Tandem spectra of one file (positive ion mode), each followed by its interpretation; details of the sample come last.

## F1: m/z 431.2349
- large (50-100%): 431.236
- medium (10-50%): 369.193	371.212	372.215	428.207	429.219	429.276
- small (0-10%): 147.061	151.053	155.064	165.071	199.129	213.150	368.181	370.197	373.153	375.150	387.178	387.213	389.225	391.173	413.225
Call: Precursor loses H2O to 413.225, C2H4O2 to 371.212. RT 4.0 min.

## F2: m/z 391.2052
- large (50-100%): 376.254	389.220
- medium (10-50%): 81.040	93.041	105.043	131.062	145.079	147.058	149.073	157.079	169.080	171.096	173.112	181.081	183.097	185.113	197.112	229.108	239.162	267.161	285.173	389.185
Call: No annotation. RT 4.1 min.

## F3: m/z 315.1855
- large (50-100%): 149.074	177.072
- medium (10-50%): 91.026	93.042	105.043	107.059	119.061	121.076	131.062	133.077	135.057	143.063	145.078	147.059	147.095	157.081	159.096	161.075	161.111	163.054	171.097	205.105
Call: By mass alone: 121.076 C7H9N2+. RT 4.1 min.

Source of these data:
Sample origin: Sarcophyton glaucum
Acquired on: maXis
Preparation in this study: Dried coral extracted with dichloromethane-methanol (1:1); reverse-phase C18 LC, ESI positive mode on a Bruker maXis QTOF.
Material: soft coral, dried
Setting: marine, 5-30 m depth
Extract: dichloromethane-methanol (1:1)
Method: C18 reverse phase, ESI positive, maXis
Project: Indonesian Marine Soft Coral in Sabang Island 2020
